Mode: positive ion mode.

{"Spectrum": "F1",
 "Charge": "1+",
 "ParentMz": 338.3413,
 "data": {"338.342": [100, "C22H44NO+ (precursor)"], "322.315": 1, "321.315": [13, "C22H41O+ (loss of NH3)"], "303.304": [11, "C22H39+ (loss of H2O + NH3)"], "268.264": [2, "C17H34NO+ (loss of C5H10)"], "254.248": [2, "C16H32NO+ (loss of C6H12)"], "226.216": [4, "C14H28NO+"], "212.199": [2, "C13H26NO+"], "194.053": 1, "184.170": [2, "C11H22NO+"], "165.163": [3, "C12H21+"], "163.147": [1, "C12H19+"], "156.135": 2, "153.128": [4, "C10H17O+"], "142.121": 3, "128.107": [2, "C7H14NO+"], "125.132": [3, "C9H17+"], "125.096": [2, "C8H13O+"], "123.115": 2, "121.102": [3, "C9H13+"], "114.092": [2, "C6H12NO+"], "111.078": 2, "100.075": [1, "C5H10NO+"], "97.102": [4, "C7H13+"], "95.085": [4, "C7H11+"], "71.084": 3, "69.069": 5, "43.054": [2, "C3H7+"]}}
ID: Tentatively the lipid FA 22:1 amide (C22H43NO, [M+H]+). Retention time: 849 s.

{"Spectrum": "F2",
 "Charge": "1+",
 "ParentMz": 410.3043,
 "data": {"410.305": [54, "C27H40NO2+ (precursor)"], "393.353": 5, "393.293": 4, "392.688": 4, "392.294": [100, "C27H38NO+ (loss of H2O)"], "375.280": 5, "374.285": [34, "C27H36N+ (loss of 2 H2O)"], "363.301": 4, "354.241": 3, "346.214": 9, "326.211": [6, "C21H28NO2+ (loss of C6H12)"], "306.192": 3, "299.234": 3, "294.223": 3, "257.227": [15, "C19H29+"], "228.173": 4, "215.178": [12, "C16H23+"], "212.142": [4, "C15H18N+"], "200.103": 5, "196.110": 9, "186.126": 5, "176.107": [6, "C11H14NO+"], "165.125": 9, "159.118": 3, "146.094": 4, "139.151": 5, "106.062": 3, "83.086": [6, "C6H11+"]}}
ID: Ion C27H40NO2+, likely [M+H]+ of C27H39NO2; structure open. Retention time: 851 s.

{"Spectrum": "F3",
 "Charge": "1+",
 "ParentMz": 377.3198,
 "data": {"237.164": 4, "171.115": 3, "163.147": [4, "C12H19+"], "159.116": [41, "C12H15+"], "157.101": [100, "C12H13+"], "155.087": 3, "145.101": [5, "C11H13+"], "144.093": 3, "142.077": [23, "C11H10+•"], "141.069": [6, "C11H9+"], "129.071": [6, "C10H9+"], "121.102": 3, "119.085": [4, "C9H11+"], "117.068": 3, "107.085": [22, "C8H11+"], "105.069": [5, "C8H9+"], "95.085": [6, "C7H11+"], "93.069": [23, "C7H9+"], "83.086": [10, "C6H11+"], "81.070": 3, "70.073": 4, "69.070": [52, "C5H9+"], "67.053": [6, "C5H7+"], "57.069": [6, "C4H9+"], "55.054": [29, "C4H7+"], "53.037": 3, "43.053": [13, "C3H7+"], "41.038": [9, "C3H5+"]}}
ID: Best ion formula, uncertain: C28H41+. This scan alone may not settle the call. Retention time: 839 s.

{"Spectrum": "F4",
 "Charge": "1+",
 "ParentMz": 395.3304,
 "data": {"234.137": 7, "209.133": [10, "C16H17+"], "184.119": 10, "182.108": 4, "181.100": 5, "170.149": 3, "170.109": [12, "C13H14+•"], "169.101": [10, "C13H13+"], "158.990": 7, "158.105": 9, "157.099": 6, "155.083": 8, "143.085": [7, "C11H11+"], "133.101": [6, "C10H13+"], "131.087": 12, "129.067": 9, "123.144": 3, "123.115": 7, "121.099": 3, "109.100": [6, "C8H13+"], "107.085": [6, "C8H11+"], "105.067": 4, "93.069": [10, "C7H9+"], "83.085": [30, "C6H11+"], "81.069": [8, "C6H9+"], "69.069": [100, "C5H9+"], "57.069": 3, "55.054": [33, "C4H7+"]}}
ID: Ion C28H43O+, likely [M+H]+ of C28H42O; structure open. Retention time: 845 s.
Candidates, with the chance of each: 0.30 CC(C)C(C)C=CC(C)C1CC=C2C3=C(CCC21C)C1(C)CCC(O)CC1=CC3 as [M+H]+; 0.08 Cc1c2c(cc3c1CCC1(C)C3CCC1C(C)C=CC(C)C(C)C)CC(O)CC2 as [M+H]+; 0.05 Cerevisterol, CC(C)C(C)C=CC(C)C1CCC2C3=CC(O)C4(O)CC(O)CCC4(C)C3CCC21C as [M+H-2H2O]+; 0.57 not listed

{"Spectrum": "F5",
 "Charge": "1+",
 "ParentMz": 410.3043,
 "data": {"252.173": [9, "C18H22N+"], "236.142": [12, "C17H18N+"], "225.161": 13, "182.096": [9, "C13H12N+"], "172.126": 11, "171.103": 10, "161.130": 10, "159.115": 13, "146.059": [12, "C9H8NO+"], "145.103": 11, "135.116": [19, "C10H15+"], "135.080": [11, "C9H11O+"], "133.101": [12, "C10H13+"], "131.084": 9, "123.115": 10, "120.044": [100, "C7H6NO+"], "119.086": [12, "C9H11+"], "117.070": [16, "C9H9+"], "109.100": [12, "C8H13+"], "107.086": [20, "C8H11+"], "93.068": 17, "92.050": [9, "C6H6N+"], "81.070": [57, "C6H9+"], "69.070": [14, "C5H9+"], "67.054": [14, "C5H7+"], "59.047": 13, "55.053": [13, "C4H7+"], "41.038": [12, "C3H5+"]}}
ID: Best ion formula, uncertain: C27H40NO2+. Retention time: 843 s.

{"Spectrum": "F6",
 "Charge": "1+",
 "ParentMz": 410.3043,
 "data": {"392.299": 7, "189.163": [7, "C14H21+"], "184.111": [13, "C13H14N+"], "173.131": [9, "C13H17+"], "173.083": 7, "147.115": 8, "146.107": 7, "146.095": 13, "145.100": 18, "135.116": [13, "C10H15+"], "130.064": 11, "121.045": 7, "120.044": [100, "C7H6NO+"], "118.064": [8, "C8H8N+"], "109.100": [17, "C8H13+"], "107.084": [8, "C8H11+"], "106.065": [13, "C7H8N+"], "105.070": [7, "C8H9+"], "95.085": [24, "C7H11+"], "93.070": [16, "C7H9+"], "92.049": [20, "C6H6N+"], "81.068": 9, "69.070": [10, "C5H9+"], "57.069": [7, "C4H9+"], "55.054": [20, "C4H7+"], "55.017": [14, "C3H3O+"], "46.064": [7, "C2H8N+"], "41.037": 7}}
ID: Best ion formula, uncertain: C27H40NO2+. Retention time: 845 s.

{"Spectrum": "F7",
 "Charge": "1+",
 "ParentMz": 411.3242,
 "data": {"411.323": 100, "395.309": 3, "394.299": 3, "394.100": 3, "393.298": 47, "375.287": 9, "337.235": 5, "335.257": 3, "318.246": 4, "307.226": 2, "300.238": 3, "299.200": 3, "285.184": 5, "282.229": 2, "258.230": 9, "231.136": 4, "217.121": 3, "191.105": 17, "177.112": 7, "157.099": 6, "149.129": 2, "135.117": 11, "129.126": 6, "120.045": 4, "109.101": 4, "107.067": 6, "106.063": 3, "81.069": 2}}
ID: Best ion formula, uncertain: C28H43O2+. This scan alone may not settle the call. Retention time: 848 s.

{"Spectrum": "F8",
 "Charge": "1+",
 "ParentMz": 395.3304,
 "data": {"225.161": 2, "223.148": [4, "C17H19+"], "221.132": 3, "213.161": 3, "211.147": 3, "196.123": 3, "193.099": 2, "183.117": [4, "C14H15+"], "157.101": [7, "C12H13+"], "155.085": 3, "145.099": 3, "143.085": [4, "C11H11+"], "131.085": 2, "129.069": 3, "119.085": [4, "C9H11+"], "109.100": [9, "C8H13+"], "107.084": 3, "105.069": 3, "95.085": [10, "C7H11+"], "93.069": 4, "83.086": [24, "C6H11+"], "81.069": [23, "C6H9+"], "69.101": 3, "69.069": [100, "C5H9+"], "67.054": [8, "C5H7+"], "57.070": [19, "C4H9+"], "55.054": [17, "C4H7+"], "41.038": [16, "C3H5+"]}}
ID: Ion C28H43O+, likely [M+H]+ of C28H42O; structure open. Retention time: 841 s.
Candidates, with the chance of each: 0.30 CC(C)C(C)C=CC(C)C1CC=C2C3=C(CCC21C)C1(C)CCC(O)CC1=CC3 as [M+H]+; 0.08 Cc1c2c(cc3c1CCC1(C)C3CCC1C(C)C=CC(C)C(C)C)CC(O)CC2 as [M+H]+; 0.05 Cerevisterol, CC(C)C(C)C=CC(C)C1CCC2C3=CC(O)C4(O)CC(O)CCC4(C)C3CCC21C as [M+H-2H2O]+; 0.57 not listed

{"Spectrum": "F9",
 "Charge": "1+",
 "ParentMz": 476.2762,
 "data": {"476.277": [100, "C28H39NNaO4+ (precursor)"], "472.924": 5, "390.209": 10, "247.166": [3, "C14H24NaO2+"], "186.121": 1, "186.093": 3, "186.052": [43, "C9H9NNaO2+"], "170.022": 19, "169.114": 2, "169.049": [27, "C8H9O4+"], "168.042": [15, "C9H7NNaO+"], "160.040": 9, "157.051": [12, "C10H7NO+•"], "140.068": [16, "C5H11NNaO2+"]}}
ID: Best ion formula, uncertain: C28H39NNaO4+. This ion alone may not settle the call. Retention time: 850 s.

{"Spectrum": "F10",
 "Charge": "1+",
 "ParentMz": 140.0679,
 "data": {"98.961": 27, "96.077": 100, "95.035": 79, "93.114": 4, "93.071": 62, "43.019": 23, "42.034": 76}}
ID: Best ion formula, uncertain: C5H11NNaO2+. This scan alone may not settle the call. Retention time: 836 s.

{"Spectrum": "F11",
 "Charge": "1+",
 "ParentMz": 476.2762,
 "data": {"476.277": [100, "C28H39NNaO4+ (precursor)"], "458.347": 1, "458.264": [14, "C28H37NNaO3+ (loss of H2O)"], "435.348": 1, "435.325": 6, "423.432": 1, "390.207": 10, "362.162": 3, "346.179": 13, "318.714": 5, "238.129": 13, "211.116": 1, "211.063": [13, "C13H9NO2+•"], "186.070": 2, "186.054": [6, "C11H8NO2+"], "185.073": 1, "185.043": [30, "C9H8NNaO2+•"], "170.023": 7, "157.047": [11, "C5H10NaO4+"]}}
ID: Best ion formula, uncertain: C28H39NNaO4+. This ion alone may not settle the call. Retention time: 847 s.

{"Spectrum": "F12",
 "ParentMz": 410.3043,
 "data": {"308.235": 10, "202.122": [8, "C13H16NO+"], "198.127": [8, "C14H16N+"], "184.112": [9, "C13H14N+"], "173.132": [9, "C13H17+"], "172.076": [7, "C11H10NO+"], "170.095": [9, "C12H12N+"], "161.132": [11, "C12H17+"], "159.115": 19, "143.082": 8, "134.059": 10, "133.100": 26, "131.084": 7, "130.063": 19, "121.101": [15, "C9H13+"], "120.044": 100, "109.100": [24, "C8H13+"], "107.084": 17, "106.064": 42, "105.070": [18, "C8H9+"], "95.085": [36, "C7H11+"], "94.064": 9, "93.068": 18, "83.048": 10, "81.069": [7, "C6H9+"], "55.054": [36, "C4H7+"], "43.018": [10, "C2H3O+"], "41.038": [10, "C3H5+"]}}
ID: Best ion formula, uncertain: C27H40NO2+. Retention time: 848 s.

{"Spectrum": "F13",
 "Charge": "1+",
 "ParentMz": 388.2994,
 "data": {"306.221": [100, "C22H28N+ (loss of C6H10)"], "263.166": 8, "248.142": [6, "C18H18N+"], "237.150": [18, "C17H19N+•"], "236.143": [10, "C17H18N+"], "224.141": 17, "222.127": [8, "C16H16N+"], "221.119": 7, "210.129": 39, "201.164": [6, "C15H21+"], "194.097": [10, "C14H12N+"], "189.161": 8, "181.086": 14, "180.080": [8, "C13H10N+"], "173.132": [6, "C13H17+"], "170.096": [10, "C12H12N+"], "156.080": [9, "C11H10N+"], "145.101": [8, "C11H13+"], "144.081": [36, "C10H10N+"], "135.118": 9, "130.065": [69, "C9H8N+"], "119.085": [17, "C9H11+"], "109.101": [11, "C8H13+"], "107.087": 12, "93.069": 11, "81.070": [12, "C6H9+"], "69.070": [12, "C5H9+"], "55.054": [22, "C4H7+"]}}
ID: Ion C28H38N+, likely [M+H]+ of C28H37N; structure open. Retention time: 846 s.

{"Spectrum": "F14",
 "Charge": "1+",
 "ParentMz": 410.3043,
 "data": {"410.305": [19, "C27H40NO2+ (precursor)"], "392.294": [84, "C27H38NO+ (loss of H2O)"], "374.286": 50, "352.262": [15, "C24H34NO+ (loss of C3H6O)"], "318.221": 34, "317.247": [19, "C21H33O2+ (loss of C6H7N)"], "306.220": [14, "C22H28N+"], "257.227": 100, "250.146": 15, "189.163": [19, "C14H21+"], "173.133": [22, "C13H17+"], "161.133": [24, "C12H17+"], "149.131": 22, "148.075": [23, "C9H10NO+"], "139.110": 22, "139.074": 22, "137.132": [20, "C10H17+"], "136.074": [26, "C8H10NO+"], "135.116": [15, "C10H15+"], "130.066": 15, "123.117": [16, "C9H15+"], "121.101": [37, "C9H13+"], "120.044": [93, "C7H6NO+"], "105.069": [38, "C8H9+"], "95.085": [53, "C7H11+"], "93.069": [14, "C7H9+"], "92.049": [15, "C6H6N+"], "69.069": 18}}
ID: Best ion formula, uncertain: C27H40NO2+. Retention time: 845 s.

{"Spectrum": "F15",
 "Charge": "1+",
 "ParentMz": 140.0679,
 "data": {"122.096": 36, "67.054": [100, "C5H7+ (loss of H4NNaO2)"], "57.934": 82, "55.018": [29, "C3H3O+ (loss of C2H8NNaO)"]}}
ID: Best ion formula, uncertain: C5H11NNaO2+. This scan alone may not settle the call. Retention time: 853 s.

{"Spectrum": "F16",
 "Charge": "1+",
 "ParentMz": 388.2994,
 "data": {"307.224": 12, "306.222": [100, "C22H28N+ (loss of C6H10)"], "290.190": [26, "C21H24N+ (loss of C7H14)"], "264.174": [20, "C19H22N+"], "250.159": [10, "C18H20N+"], "248.145": 15, "237.152": [15, "C17H19N+•"], "236.143": [23, "C17H18N+"], "224.145": 15, "222.127": [20, "C16H16N+"], "221.120": 9, "210.129": 52, "206.098": 14, "180.080": [12, "C13H10N+"], "175.148": [19, "C13H19+"], "172.112": [16, "C12H14N+"], "170.095": [14, "C12H12N+"], "169.088": [10, "C12H11N+•"], "168.081": [9, "C12H10N+"], "144.080": [40, "C10H10N+"], "130.064": [49, "C9H8N+"], "119.084": [27, "C9H11+"], "107.084": 15, "95.085": [17, "C7H11+"], "81.069": [25, "C6H9+"], "79.053": [13, "C6H7+"], "69.070": [21, "C5H9+"], "55.054": [40, "C4H7+"]}}
ID: Ion C28H38N+, likely [M+H]+ of C28H37N; structure open. Retention time: 844 s.

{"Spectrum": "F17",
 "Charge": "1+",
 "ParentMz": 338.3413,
 "data": {"184.916": 2, "184.888": 22, "166.870": 5, "120.043": 9, "109.100": [18, "C8H13+"], "107.083": 8, "97.068": 3, "91.053": 20, "86.095": 41, "86.061": 11, "84.082": 10, "83.085": [19, "C6H11+"], "83.047": 12, "81.070": [32, "C6H9+"], "80.030": 4, "72.080": [13, "C4H10N+"], "72.042": 4, "69.069": [90, "C5H9+"], "67.054": [23, "C5H7+"], "58.079": 3, "58.065": [21, "C3H8N+"], "57.070": [100, "C4H9+"], "55.054": [77, "C4H7+"], "54.974": 3, "43.054": [66, "C3H7+"], "43.017": 10, "41.037": 95, "40.923": 2}}
ID: Ion C22H44NO+, likely [M+H]+ of C22H43NO; structure open. Class: Fatty Acyls. Retention time: 850 s.

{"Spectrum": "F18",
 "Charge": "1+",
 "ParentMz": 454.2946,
 "data": {"218.097": 9, "196.111": [11, "C14H14N+"], "188.107": [10, "C12H14NO+"], "187.147": [21, "C14H19+"], "159.116": [20, "C12H15+"], "148.039": [100, "C8H6NO2+"], "145.099": 11, "144.082": 18, "141.067": 11, "133.102": 9, "130.064": [22, "C9H8N+"], "120.044": [66, "C7H6NO+"], "119.084": 21, "118.064": [18, "C8H8N+"], "109.101": [16, "C8H13+"], "108.088": 10, "107.085": [19, "C8H11+"], "106.064": 32, "95.085": [29, "C7H11+"], "93.070": [23, "C7H9+"], "92.048": 23, "91.052": 11, "85.101": [12, "C6H13+"], "81.070": [41, "C6H9+"], "69.069": [13, "C5H9+"], "67.053": [11, "C5H7+"], "55.053": [12, "C4H7+"], "43.018": [20, "C2H3O+"]}}
ID: Best ion formula, uncertain: C28H40NO4+. Retention time: 855 s.

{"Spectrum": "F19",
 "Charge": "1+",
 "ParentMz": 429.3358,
 "data": {"251.180": 19, "209.131": [16, "C16H17+"], "201.127": [22, "C14H17O+"], "199.149": 19, "197.135": 16, "195.116": [13, "C15H15+"], "191.105": 17, "183.115": 16, "167.085": [15, "C13H11+"], "163.146": 15, "161.095": [16, "C11H13O+"], "157.100": 14, "145.100": [22, "C11H13+"], "135.115": 26, "131.085": [13, "C10H11+"], "107.085": [16, "C8H11+"], "97.026": 10, "96.055": 10, "95.086": [33, "C7H11+"], "93.069": [21, "C7H9+"], "91.054": [21, "C7H7+"], "81.070": [23, "C6H9+"], "69.069": [100, "C5H9+"], "67.055": [12, "C5H7+"], "57.069": [26, "C4H9+"], "57.034": [13, "C3H5O+"], "55.054": [51, "C4H7+"], "41.038": [41, "C3H5+"]}}
ID: Tentatively Ergosterol peroxide, CC(C)C(C)C=CC(C)C1CCC2C1(C)CCC1C23C=CC2(CC(O)CCC12C)OO3 (C28H44O3, [M+H]+). Retention time: 843 s.
Candidates for C28H44O3 [M+H]+, with the chance of each: 0.63 Ergosterol peroxide, CC(C)C(C)C=CC(C)C1CCC2C1(C)CCC1C23C=CC2(CC(O)CCC12C)OO3; 0.10 CC(C)C(C)C=CC(C)C1CCC2C3=CC(O)C45CC(O)CCC4(C)C3(CCC21C)O5; 0.08 3beta,5alpha-dihydroxyergosta-7,22-dien-6-one, CC(C)C(C)C=CC(C)C1CCC2C3=CC(=O)C4(O)CC(O)CCC4(C)C3CCC21C; 0.06 Ananstrep C, CC(C)C(C)C=CC(C)C1CCC2C3=C(CCC21C)C1(C)CCC(O)CC12OC2C3O; 0.05 CC(C)C(C)C=CC(C)C1CCC2C3=C(CCC21C)C1(C)CCC(O)CC1=CC3OO; 0.08 not listed

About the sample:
Sample origin: Aspergillus section Flavi
Mass spectrometer: Agilent Quadrupole Time-of-Flight LC/MS
Preparation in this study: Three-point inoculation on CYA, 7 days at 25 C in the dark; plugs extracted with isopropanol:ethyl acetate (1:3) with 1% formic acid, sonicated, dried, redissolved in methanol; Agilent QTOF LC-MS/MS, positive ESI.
Material: agar culture plugs
Time: 7 days
Medium: Czapek yeast agar (CYA)
Extract: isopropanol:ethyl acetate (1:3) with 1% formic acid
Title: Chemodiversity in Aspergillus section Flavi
